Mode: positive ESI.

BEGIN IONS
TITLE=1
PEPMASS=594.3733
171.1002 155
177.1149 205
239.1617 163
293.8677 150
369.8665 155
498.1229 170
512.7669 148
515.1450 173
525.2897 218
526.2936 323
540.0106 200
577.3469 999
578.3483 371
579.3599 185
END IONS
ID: Ion formula probably C25H56NO14+. This scan alone may not settle the call. It comes off at 2.8 min.

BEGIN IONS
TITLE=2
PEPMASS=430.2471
123.1173 65 C9H15+
159.0653 155 C7H11O4+
189.1302 75
216.1246 508 C10H18NO4+
217.1373 67
242.1446 58
303.1645 68
340.8915 98
391.1947 74
396.8567 81
409.6534 66
414.2466 87
428.7119 130
430.2435 999 precursor
END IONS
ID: [M+H]+ of C21H35NO8, probably COC(=O)CCC(=O)OCCN1C(C)(C)CC(OC(=O)CCC(=O)OC)CC1(C)C. This scan alone may not settle the call. It comes off at 3.0 min.
Chance of each structure for C21H35NO8 [M+H]+: COC(=O)CCC(=O)OCCN1C(C)(C)CC(OC(=O)CCC(=O)OC)CC1(C)C, p=73%; not listed, p=27%

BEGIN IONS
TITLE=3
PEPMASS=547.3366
115.9600 101
133.0869 766 C6H13O3+
177.1105 398 C8H17O4+
178.1180 86
221.1347 126 C17H17+
265.1636 130 C12H25O6+
309.1983 126
327.1949 108
366.8477 89
367.9467 116
426.9124 104
487.8128 90
503.3263 170
547.3333 999 precursor
END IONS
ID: [M+H]+ of C24H50O13; best candidate, uncertain: dodecaethylene glycol, OCCOCCOCCOCCOCCOCCOCCOCCOCCOCCOCCOCCO. It comes off at 2.9 min.
Chance of each structure for C24H50O13 [M+H]+: dodecaethylene glycol, OCCOCCOCCOCCOCCOCCOCCOCCOCCOCCOCCOCCO, p=52%; not listed, p=48%

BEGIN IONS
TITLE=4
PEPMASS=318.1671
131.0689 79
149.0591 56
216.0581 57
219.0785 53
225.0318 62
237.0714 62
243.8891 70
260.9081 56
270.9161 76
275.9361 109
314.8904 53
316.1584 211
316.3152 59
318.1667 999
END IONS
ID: Ion formula probably C16H25NNaO4+. This ion alone may not settle the call. It comes off at 3.0 min.

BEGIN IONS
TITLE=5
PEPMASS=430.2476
101.0609 44 C5H9O2+
102.0914 45 C5H12NO+
159.0641 42 C7H11O4+
182.0527 40
216.1242 423 C10H18NO4+
216.1853 35
228.1215 56 C11H18NO4+
298.2083 34
305.0773 57
366.3715 52
371.0495 42
388.9149 45
411.2548 35
430.2462 999 precursor
END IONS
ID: [M+H]+ of C21H35NO8, probably COC(=O)CCC(=O)OCCN1C(C)(C)CC(OC(=O)CCC(=O)OC)CC1(C)C. This scan alone may not settle the call. It comes off at 2.9 min.
Chance of each structure for C21H35NO8 [M+H]+: COC(=O)CCC(=O)OCCN1C(C)(C)CC(OC(=O)CCC(=O)OC)CC1(C)C, p=73%; not listed, p=27%

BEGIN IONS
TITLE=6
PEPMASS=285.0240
92.0341 51
92.0453 35
108.0448 344 C6H6NO+ (C4H4ClN3OS lost)
108.0876 64
123.0370 89
130.0135 42
156.0093 942
156.0720 54
157.0141 40
202.1087 35
264.9074 70
266.0839 52
267.1759 35
285.0215 999 precursor
END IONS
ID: [M+H]+ of C10H9ClN4O2S: Sulfaclozine, Nc1ccc(S(=O)(=O)Nc2cncc(Cl)n2)cc1, or an isomer much like it. Class: Benzene and substituted derivatives. This scan alone may not settle the call. It comes off at 2.8 min.
Chance of each structure for C10H9ClN4O2S [M+H]+: Sulfaclozine, Nc1ccc(S(=O)(=O)Nc2cncc(Cl)n2)cc1, p=39%; Sulfachloropyridazine, Nc1ccc(S(=O)(=O)Nc2ccc(Cl)nn2)cc1, p=21%; not listed, p=40%

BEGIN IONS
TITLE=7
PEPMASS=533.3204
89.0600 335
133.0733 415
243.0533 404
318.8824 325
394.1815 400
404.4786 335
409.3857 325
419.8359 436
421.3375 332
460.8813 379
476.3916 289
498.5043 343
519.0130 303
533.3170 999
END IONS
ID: Ion formula probably C23H49O13+. This scan alone may not settle the call. Some main peaks are unassigned, so the spectrum may be mixed. It comes off at 2.7 min.

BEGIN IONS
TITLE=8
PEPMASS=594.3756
89.0585 130 C4H9O2+
133.0864 129 C6H13O3+
177.1112 209 C8H17O4+
195.0615 44
204.9505 44
311.8700 42
325.1157 61
525.2895 501
526.2938 104
527.2878 57
577.3464 999 C25H53O14+ (NH3 lost)
578.3412 193 C24H52NO14+ (CH4 lost)
579.3398 85
594.3700 669 precursor
END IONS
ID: Ion C25H56NO14+, likely [M+NH4]+ of C25H52O14; structure open. Class: Glycerolipids. This scan alone may not settle the call. It comes off at 2.8 min.

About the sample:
Organism or sample type: Homo sapiens
Acquired on: maXis
Preparation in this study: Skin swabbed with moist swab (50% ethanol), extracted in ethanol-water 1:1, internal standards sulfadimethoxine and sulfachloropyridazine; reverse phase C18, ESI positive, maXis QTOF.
Sample metadata: method: C18 reverse phase, ESI positive, maXis; material: facial skin swab; extract: ethanol-water 1:1; clinical group: healthy
Project: Shiseido skin samples
Keywords: skin, beauty products
